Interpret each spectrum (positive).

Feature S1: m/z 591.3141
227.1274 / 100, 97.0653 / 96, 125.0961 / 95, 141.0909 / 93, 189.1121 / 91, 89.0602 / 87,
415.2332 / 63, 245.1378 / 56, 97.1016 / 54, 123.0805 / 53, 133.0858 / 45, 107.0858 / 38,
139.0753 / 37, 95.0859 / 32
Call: By mass alone: 141.0909 C8H13O2+, 133.0858 C6H13O3+, 97.1016 C7H13+, 97.0653 C6H9O+, 89.0602 C4H9O2+. Tentative formulas, best first: C32H47O10+ (96% of fragment height); C30H48NaO10+ (96% of fragment height). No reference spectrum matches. Eluted at 4.2 min.

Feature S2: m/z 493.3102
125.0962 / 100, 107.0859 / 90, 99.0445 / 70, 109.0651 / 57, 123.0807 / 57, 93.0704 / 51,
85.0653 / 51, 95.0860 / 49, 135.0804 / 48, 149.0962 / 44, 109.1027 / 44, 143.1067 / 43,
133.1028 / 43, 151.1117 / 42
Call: By mass alone: 109.0651 C7H9O+, 107.0859 C8H11+, 99.0445 C5H7O2+, 93.0704 C7H9+, 85.0653 C5H9O+. Formula: undetermined. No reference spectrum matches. Eluted at 4.3 min.

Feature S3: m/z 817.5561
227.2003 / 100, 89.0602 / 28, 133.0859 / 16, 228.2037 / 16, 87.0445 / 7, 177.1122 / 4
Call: [M+H]+ of C40H80O16; a weak lead is CCCCCCCCCCCC(=O)OCCOCCOCCOCCOCCOCCOCCOCCOCCOCCOCCOCCOCCOCCO or something close to it. Confidence 0.63. Eluted at 5.4 min.
Possible structures for C40H80O16 [M+H]+ (probability): 0.63 CCCCCCCCCCCC(=O)OCCOCCOCCOCCOCCOCCOCCOCCOCCOCCOCCOCCOCCOCCO | 0.37 none of these

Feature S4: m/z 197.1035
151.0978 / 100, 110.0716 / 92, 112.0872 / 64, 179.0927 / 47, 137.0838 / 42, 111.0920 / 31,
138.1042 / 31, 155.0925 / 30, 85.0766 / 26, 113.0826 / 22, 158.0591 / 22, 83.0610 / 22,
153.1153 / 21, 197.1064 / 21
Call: Losses from the precursor: H2O to 179.0927, C2H2O to 155.0925, CH2O2 to 151.0978, C2H4O2 to 137.0838. Main product ions: 179.0927 C8H11N4O+, 151.0978 C7H11N4+, 112.0872 C5H10N3+, 110.0716 C5H8N3+. Likely formula C8H12N4O2 ([M+H]+, ion C8H13N4O2+). Confidence 0.83. Eluted at 6.9 min.
Possible structures for C8H12N4O2 [M+H]+ (probability): 0.09 2-acetamido-3-(1H-imidazol-5-yl)propanamide, CC(=O)NC(Cc1cnc[nH]1)C(N)=O | 0.06 N-acetyl-2-amino-3-(1H-imidazol-5-yl)propanamide, CC(=O)NC(=O)C(N)Cc1cnc[nH]1 | 0.03 CC(=N)NC(Cc1cnc[nH]1)C(=O)O (in silico) | 0.82 none of these

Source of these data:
Listed for the study as a whole: Homo sapiens, environmental samples
Mass spectrometer: Orbitrap (Q-Exactive)
Preparation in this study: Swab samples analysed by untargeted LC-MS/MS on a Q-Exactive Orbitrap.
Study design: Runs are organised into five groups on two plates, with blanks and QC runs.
This injection: material: swab
